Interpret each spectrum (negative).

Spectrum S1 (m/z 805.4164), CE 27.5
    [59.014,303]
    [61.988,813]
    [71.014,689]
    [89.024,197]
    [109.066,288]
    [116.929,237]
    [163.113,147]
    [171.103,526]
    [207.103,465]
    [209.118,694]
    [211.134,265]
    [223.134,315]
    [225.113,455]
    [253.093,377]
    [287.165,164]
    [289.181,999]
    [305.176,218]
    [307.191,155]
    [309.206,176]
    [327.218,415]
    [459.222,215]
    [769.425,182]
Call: Small ions: 171.103 C9H15O3-, 163.113 C11H15O-, 109.066 C7H9O-, 89.024 C3H5O3-, 71.014 C3H3O2-, 59.014 C2H3O2-. Possible markers: 89.024 (lactate).

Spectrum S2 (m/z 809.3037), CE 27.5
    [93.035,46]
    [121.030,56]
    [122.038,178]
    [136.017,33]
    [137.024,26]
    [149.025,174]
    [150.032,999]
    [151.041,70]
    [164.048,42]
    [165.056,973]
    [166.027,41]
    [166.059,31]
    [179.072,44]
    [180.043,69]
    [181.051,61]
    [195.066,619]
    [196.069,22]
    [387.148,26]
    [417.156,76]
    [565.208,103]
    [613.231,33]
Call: [M-H]- of C42H50O16; a weak lead is COc1cc(C(O)C(CO)Oc2c(OC)cc(C3OCC4C(c5cc(OC)c(OC(CO)C(O)c6ccc(O)c(OC)c6)c(OC)c5)OCC34)cc2OC)ccc1O or something close to it.
Annotated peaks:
- 565.208 C31H33O10-
- 417.156 C22H25O8-
- 195.066 C10H11O4-
- 181.051 C9H9O4-
- 179.072 C10H11O3-
- 165.056 C9H9O3-
- 151.041 C8H7O3-
- 150.032 C8H6O3-•
- 149.025 C8H5O3-
- 122.038 C7H6O2-•
- 121.030 C7H5O2-
- 93.035 C6H5O-
Candidates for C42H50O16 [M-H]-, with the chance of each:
- COc1cc(C(O)C(CO)Oc2c(OC)cc(C3OCC4C(c5cc(OC)c(OC(CO)C(O)c6ccc(O)c(OC)c6)c(OC)c5)OCC34)cc2OC)ccc1O (17%)
- COc1cc(C(O)C(CO)Oc2ccc(C(O)C(CO)Oc3c(OC)cc(C4OCC5C(c6cc(OC)c(O)c(OC)c6)OCC45)cc3OC)cc2OC)ccc1O (8%)
- COc1cc(C(O)C(CO)Oc2c(OC)cc(C3OCC4C(c5cc(OC)c(OC(CO)C(O)c6cccc(O)c6OC)c(OC)c5)OCC34)cc2OC)ccc1O (3%)
- something else (72%)

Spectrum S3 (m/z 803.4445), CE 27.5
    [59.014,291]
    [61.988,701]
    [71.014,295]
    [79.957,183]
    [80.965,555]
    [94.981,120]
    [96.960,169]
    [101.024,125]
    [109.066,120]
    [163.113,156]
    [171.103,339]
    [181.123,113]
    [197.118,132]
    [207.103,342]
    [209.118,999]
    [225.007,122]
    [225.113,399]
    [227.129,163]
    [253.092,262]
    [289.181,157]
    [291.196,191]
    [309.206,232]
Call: Tentative composition C40H67O16-.
Annotated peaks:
- 309.206 C18H29O4-
- 291.196 C18H27O3-
- 289.181 C18H25O3-
- 253.092 C9H17O8-
- 227.129 C12H19O4-
- 225.113 C12H17O4-
- 209.118 C12H17O3-
- 207.103 C12H15O3-
- 197.118 C11H17O3-
- 181.123 C11H17O2-
- 171.103 C9H15O3-
- 163.113 C11H15O-
- 109.066 C7H9O-
- 101.024 C4H5O3-
- 71.014 C3H3O2-
- 59.014 C2H3O2-

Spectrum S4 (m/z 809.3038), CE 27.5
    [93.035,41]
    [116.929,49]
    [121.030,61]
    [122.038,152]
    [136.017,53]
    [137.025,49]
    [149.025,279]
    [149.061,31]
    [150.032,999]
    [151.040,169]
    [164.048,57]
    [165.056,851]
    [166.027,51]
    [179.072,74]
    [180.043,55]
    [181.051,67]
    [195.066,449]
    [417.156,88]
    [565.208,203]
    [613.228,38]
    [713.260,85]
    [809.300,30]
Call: [M-H]- of C42H50O16; a weak lead is COc1cc(C(O)C(CO)Oc2c(OC)cc(C3OCC4C(c5cc(OC)c(OC(CO)C(O)c6ccc(O)c(OC)c6)c(OC)c5)OCC34)cc2OC)ccc1O or something close to it.
Annotated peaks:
- 809.300 precursor
- 713.260 C40H41O12- (C2H8O4 lost)
- 565.208 C31H33O10-
- 417.156 C22H25O8-
- 195.066 C10H11O4-
- 181.051 C9H9O4-
- 179.072 C10H11O3-
- 165.056 C9H9O3-
- 151.040 C8H7O3-
- 150.032 C8H6O3-•
- 149.025 C8H5O3-
- 137.025 C7H5O3-
- 122.038 C7H6O2-•
- 121.030 C7H5O2-
- 93.035 C6H5O-
Candidates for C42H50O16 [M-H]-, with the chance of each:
- COc1cc(C(O)C(CO)Oc2c(OC)cc(C3OCC4C(c5cc(OC)c(OC(CO)C(O)c6ccc(O)c(OC)c6)c(OC)c5)OCC34)cc2OC)ccc1O (17%)
- COc1cc(C(O)C(CO)Oc2ccc(C(O)C(CO)Oc3c(OC)cc(C4OCC5C(c6cc(OC)c(O)c(OC)c6)OCC45)cc3OC)cc2OC)ccc1O (8%)
- COc1cc(C(O)C(CO)Oc2c(OC)cc(C3OCC4C(c5cc(OC)c(OC(CO)C(O)c6cccc(O)c6OC)c(OC)c5)OCC34)cc2OC)ccc1O (3%)
- something else (72%)

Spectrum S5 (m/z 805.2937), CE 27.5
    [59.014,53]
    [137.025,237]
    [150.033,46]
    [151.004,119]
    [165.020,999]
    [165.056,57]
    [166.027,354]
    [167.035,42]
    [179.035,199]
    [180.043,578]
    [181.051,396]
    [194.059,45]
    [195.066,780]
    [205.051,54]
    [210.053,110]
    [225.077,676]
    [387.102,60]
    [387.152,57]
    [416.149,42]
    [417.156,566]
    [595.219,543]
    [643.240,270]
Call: [M-H]- of C39H50O18; a weak lead is COc1cc(C(O)C(CO)Oc2c(OC)cc(C3OCC4C(c5cc(OC)c(OC6OC(CO)C(O)C(O)C6O)c(OC)c5)OCC34)cc2OC)cc(OC)c1O or something close to it. Likely class: Lignan glycosides.
Annotated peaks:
- 643.240 C33H39O13- (C6H10O5 lost)
- 595.219 C32H35O11-
- 417.156 C22H25O8-
- 387.152 C14H27O12-
- 225.077 C11H13O5-
- 210.053 C10H10O5-•
- 205.051 C11H9O4-
- 195.066 C10H11O4-
- 181.051 C9H9O4-
- 180.043 C9H8O4-•
- 179.035 C9H7O4-
- 167.035 C8H7O4-
- 166.027 C8H6O4-•
- 165.056 C9H9O3-
- 165.020 C8H5O4-
- 137.025 C7H5O3-
- 59.014 C2H3O2-

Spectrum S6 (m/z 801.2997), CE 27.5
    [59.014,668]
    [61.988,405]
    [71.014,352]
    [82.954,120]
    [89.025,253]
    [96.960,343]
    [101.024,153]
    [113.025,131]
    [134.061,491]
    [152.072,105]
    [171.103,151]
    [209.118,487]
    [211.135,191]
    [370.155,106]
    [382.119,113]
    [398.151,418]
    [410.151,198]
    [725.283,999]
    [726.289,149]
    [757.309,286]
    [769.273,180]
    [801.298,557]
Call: Neutral losses: CH4O to 769.273, CO2 to 757.309. Small ions: 152.072 C8H10NO2-, 113.025 C5H5O3-, 101.024 C4H5O3-, 89.025 C3H5O3-, 71.014 C3H3O2-, 59.014 C2H3O2-. Possible markers: 89.025 (lactate).

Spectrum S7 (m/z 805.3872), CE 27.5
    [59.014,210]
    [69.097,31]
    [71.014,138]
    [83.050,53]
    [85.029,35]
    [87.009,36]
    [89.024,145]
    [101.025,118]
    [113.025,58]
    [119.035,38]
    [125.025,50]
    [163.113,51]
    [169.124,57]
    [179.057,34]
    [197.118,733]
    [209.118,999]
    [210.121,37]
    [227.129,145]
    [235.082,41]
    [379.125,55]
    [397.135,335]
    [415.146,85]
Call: Small ions: 169.124 C10H17O2-, 163.113 C11H15O-, 113.025 C5H5O3-, 101.025 C4H5O3-, 89.024 C3H5O3-, 83.050 C5H7O-, 71.014 C3H3O2-, 59.014 C2H3O2-.

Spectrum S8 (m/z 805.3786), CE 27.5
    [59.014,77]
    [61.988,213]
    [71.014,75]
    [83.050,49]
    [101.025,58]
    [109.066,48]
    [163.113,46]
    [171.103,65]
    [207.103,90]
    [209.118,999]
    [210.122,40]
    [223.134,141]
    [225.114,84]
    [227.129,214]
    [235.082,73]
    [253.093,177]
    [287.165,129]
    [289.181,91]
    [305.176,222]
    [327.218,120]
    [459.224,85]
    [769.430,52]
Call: Small ions: 171.103 C9H15O3-, 101.025 C4H5O3-, 71.014 C3H3O2-, 59.014 C2H3O2-.

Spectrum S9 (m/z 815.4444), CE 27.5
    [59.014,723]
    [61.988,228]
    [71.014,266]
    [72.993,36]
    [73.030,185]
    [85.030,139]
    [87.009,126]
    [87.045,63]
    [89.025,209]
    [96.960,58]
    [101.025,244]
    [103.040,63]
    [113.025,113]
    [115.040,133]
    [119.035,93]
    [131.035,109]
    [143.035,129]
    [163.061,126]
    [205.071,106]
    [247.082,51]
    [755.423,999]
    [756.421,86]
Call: Tentative composition C41H67O16-.
Annotated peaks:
- 755.423 C39H63O14- (C2H4O2 lost)
- 247.082 C10H15O7-
- 205.071 C8H13O6-
- 163.061 C6H11O5-
- 143.035 C6H7O4-
- 131.035 C5H7O4-
- 119.035 C4H7O4-
- 115.040 C5H7O3-
- 113.025 C5H5O3-
- 103.040 C4H7O3-
- 101.025 C4H5O3-
- 89.025 C3H5O3-
- 87.045 C4H7O2-
- 87.009 C3H3O3-
- 85.030 C4H5O2-
- 73.030 C3H5O2-
- 71.014 C3H3O2-
- 59.014 C2H3O2-

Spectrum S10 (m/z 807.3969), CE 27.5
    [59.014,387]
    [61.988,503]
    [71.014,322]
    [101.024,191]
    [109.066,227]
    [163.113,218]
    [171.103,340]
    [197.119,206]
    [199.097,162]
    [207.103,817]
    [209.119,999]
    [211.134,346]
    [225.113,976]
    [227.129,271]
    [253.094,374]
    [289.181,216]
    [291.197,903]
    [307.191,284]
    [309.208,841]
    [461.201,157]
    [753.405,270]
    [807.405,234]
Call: Small ions: 171.103 C9H15O3-, 163.113 C11H15O-, 109.066 C7H9O-, 101.024 C4H5O3-, 71.014 C3H3O2-, 59.014 C2H3O2-.

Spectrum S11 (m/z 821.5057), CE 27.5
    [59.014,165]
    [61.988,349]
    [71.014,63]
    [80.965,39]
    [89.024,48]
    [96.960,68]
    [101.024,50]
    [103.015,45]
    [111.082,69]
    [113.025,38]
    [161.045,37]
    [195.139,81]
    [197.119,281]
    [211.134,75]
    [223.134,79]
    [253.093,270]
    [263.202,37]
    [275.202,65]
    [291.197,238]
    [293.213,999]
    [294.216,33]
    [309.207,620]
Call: Small ions: 111.082 C7H11O-, 71.014 C3H3O2-, 59.014 C2H3O2-.

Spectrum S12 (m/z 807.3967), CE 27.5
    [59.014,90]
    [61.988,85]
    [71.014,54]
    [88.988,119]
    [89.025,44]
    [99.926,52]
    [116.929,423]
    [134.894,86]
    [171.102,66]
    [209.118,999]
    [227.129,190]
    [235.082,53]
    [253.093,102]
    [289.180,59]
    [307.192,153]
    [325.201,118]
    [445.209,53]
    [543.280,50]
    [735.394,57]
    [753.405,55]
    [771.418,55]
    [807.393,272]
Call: Small ions: 71.014 C3H3O2-, 59.014 C2H3O2-.

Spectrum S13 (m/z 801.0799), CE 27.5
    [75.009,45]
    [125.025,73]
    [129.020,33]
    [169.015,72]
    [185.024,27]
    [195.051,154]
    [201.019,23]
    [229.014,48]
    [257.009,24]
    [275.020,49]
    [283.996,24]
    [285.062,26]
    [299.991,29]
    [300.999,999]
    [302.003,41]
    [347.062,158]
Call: [M-H]- of C34H26O23; a weak lead is Punigluconin, O=C(OC(C(=O)O)C(OC(=O)c1cc(O)c(O)c(O)c1)C1OC(=O)c2cc(O)c(O)c(O)c2-c2c(cc(O)c(O)c2O)C(=O)OCC1O)c1cc(O)c(O)c(O)c1 or something close to it. Likely class: Tannins.
Annotated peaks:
- 275.020 C13H7O7-
- 195.051 C6H11O7-
- 169.015 C7H5O5-
- 125.025 C6H5O3-
- 75.009 C2H3O3-
Candidates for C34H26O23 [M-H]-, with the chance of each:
- Punigluconin, O=C(OC(C(=O)O)C(OC(=O)c1cc(O)c(O)c(O)c1)C1OC(=O)c2cc(O)c(O)c(O)c2-c2c(cc(O)c(O)c2O)C(=O)OCC1O)c1cc(O)c(O)c(O)c1 (10%)
- something else (90%)

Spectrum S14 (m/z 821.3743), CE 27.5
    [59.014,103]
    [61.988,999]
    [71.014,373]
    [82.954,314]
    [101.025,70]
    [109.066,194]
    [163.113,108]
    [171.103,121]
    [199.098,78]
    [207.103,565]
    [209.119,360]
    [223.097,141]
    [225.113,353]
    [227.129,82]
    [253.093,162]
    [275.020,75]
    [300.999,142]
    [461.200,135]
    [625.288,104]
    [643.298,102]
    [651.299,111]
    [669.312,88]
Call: Small ions: 171.103 C9H15O3-, 163.113 C11H15O-, 109.066 C7H9O-, 101.025 C4H5O3-, 71.014 C3H3O2-, 59.014 C2H3O2-.

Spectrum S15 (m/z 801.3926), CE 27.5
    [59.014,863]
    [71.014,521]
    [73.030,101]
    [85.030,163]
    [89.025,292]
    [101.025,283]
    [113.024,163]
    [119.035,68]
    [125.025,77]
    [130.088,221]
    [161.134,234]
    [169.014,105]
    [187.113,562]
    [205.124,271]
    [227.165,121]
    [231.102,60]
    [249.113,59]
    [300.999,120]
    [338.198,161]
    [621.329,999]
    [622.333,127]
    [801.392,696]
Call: Neutral losses: C6H12O6 to 621.329. Small ions: 161.134 C12H17-, 130.088 C6H12NO2-, 125.025 C6H5O3-, 113.024 C5H5O3-, 101.025 C4H5O3-, 89.025 C3H5O3-, 85.030 C4H5O2-, 73.030 C3H5O2-, 71.014 C3H3O2-, 59.014 C2H3O2-. Possible markers: 113.024 (hexuronic acid or hexose fragment), 89.025 (lactate).

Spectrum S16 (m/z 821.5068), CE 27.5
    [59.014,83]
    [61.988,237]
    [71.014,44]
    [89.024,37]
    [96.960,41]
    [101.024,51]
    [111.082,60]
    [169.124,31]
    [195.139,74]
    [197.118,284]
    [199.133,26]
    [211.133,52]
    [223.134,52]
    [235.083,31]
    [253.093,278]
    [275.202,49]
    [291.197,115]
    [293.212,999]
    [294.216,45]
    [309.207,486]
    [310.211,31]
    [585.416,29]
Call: Small ions: 111.082 C7H11O-, 101.024 C4H5O3-, 59.014 C2H3O2-.

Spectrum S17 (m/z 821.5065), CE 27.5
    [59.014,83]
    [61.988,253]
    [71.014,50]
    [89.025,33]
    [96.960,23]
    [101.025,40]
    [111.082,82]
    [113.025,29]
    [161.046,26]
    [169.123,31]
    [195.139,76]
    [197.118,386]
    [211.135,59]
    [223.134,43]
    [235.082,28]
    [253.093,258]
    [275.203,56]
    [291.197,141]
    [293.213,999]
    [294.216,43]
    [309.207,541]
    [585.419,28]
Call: Small ions: 111.082 C7H11O-, 59.014 C2H3O2-.

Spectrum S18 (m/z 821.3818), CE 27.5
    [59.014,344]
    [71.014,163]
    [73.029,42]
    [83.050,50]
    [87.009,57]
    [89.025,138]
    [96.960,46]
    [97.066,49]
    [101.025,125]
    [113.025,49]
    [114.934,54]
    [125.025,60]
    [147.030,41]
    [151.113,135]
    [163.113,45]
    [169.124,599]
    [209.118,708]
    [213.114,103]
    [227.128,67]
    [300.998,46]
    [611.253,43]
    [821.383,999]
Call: Ion C38H61O19-, likely [M-H]- of C38H62O19; structure open.
Annotated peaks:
- 821.383 precursor
- 227.128 C12H19O4-
- 213.114 C11H17O4-
- 209.118 C12H17O3-
- 169.124 C10H17O2-
- 163.113 C11H15O-
- 151.113 C10H15O-
- 147.030 C5H7O5-
- 125.025 C6H5O3-
- 113.025 C5H5O3-
- 101.025 C4H5O3-
- 97.066 C6H9O-
- 89.025 C3H5O3-
- 87.009 C3H3O3-
- 83.050 C5H7O-
- 73.029 C3H5O2-
- 71.014 C3H3O2-
- 59.014 C2H3O2-

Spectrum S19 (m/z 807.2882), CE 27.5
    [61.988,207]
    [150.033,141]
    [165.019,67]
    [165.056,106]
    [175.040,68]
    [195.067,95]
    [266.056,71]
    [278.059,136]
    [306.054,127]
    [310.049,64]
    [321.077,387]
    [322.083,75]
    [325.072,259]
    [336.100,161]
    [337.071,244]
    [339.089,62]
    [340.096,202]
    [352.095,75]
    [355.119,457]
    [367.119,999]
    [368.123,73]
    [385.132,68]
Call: Tentative composition C42H47O16-. Likely class: 2-arylbenzofuran flavonoids.
Annotated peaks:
- 367.119 C21H19O6-
- 355.119 C20H19O6-
- 340.096 C19H16O6-•
- 337.071 C19H13O6-
- 336.100 C20H16O5-•
- 325.072 C18H13O6-
- 321.077 C19H13O5-
- 306.054 C18H10O5-•
- 278.059 C17H10O4-•
- 195.067 C10H11O4-
- 175.040 C10H7O3-
- 165.056 C9H9O3-
- 165.019 C8H5O4-
- 150.033 C8H6O3-•

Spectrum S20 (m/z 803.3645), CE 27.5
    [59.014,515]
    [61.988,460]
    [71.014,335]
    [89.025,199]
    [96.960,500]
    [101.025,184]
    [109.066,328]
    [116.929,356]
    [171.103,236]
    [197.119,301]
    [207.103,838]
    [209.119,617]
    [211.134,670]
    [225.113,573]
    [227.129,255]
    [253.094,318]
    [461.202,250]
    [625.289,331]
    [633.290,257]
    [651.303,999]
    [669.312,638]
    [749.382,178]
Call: Small ions: 171.103 C9H15O3-, 109.066 C7H9O-, 101.025 C4H5O3-, 89.025 C3H5O3-, 71.014 C3H3O2-, 59.014 C2H3O2-. Possible markers: 89.025 (lactate).

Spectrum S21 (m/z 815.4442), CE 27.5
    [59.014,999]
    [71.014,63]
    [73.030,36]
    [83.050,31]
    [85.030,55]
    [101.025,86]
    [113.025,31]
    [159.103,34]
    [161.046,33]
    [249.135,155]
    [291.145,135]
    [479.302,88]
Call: Tentative composition C41H67O16-.
Annotated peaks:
- 479.302 C27H43O7-
- 291.145 C13H23O7-
- 249.135 C11H21O6-
- 101.025 C4H5O3-
- 85.030 C4H5O2-
- 71.014 C3H3O2-
- 59.014 C2H3O2-

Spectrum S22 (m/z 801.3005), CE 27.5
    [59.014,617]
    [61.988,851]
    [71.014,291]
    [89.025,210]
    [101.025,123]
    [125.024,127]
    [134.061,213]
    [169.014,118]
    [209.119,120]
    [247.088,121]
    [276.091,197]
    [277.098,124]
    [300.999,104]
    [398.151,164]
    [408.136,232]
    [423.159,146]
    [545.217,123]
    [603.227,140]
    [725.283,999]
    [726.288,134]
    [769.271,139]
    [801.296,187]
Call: Small ions: 125.024 C6H5O3-, 101.025 C4H5O3-, 89.025 C3H5O3-, 71.014 C3H3O2-, 59.014 C2H3O2-. Possible markers: 89.025 (lactate).

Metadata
Study organism: Stachyurus yunnanensis
Acquired on: Q Exactive
Title: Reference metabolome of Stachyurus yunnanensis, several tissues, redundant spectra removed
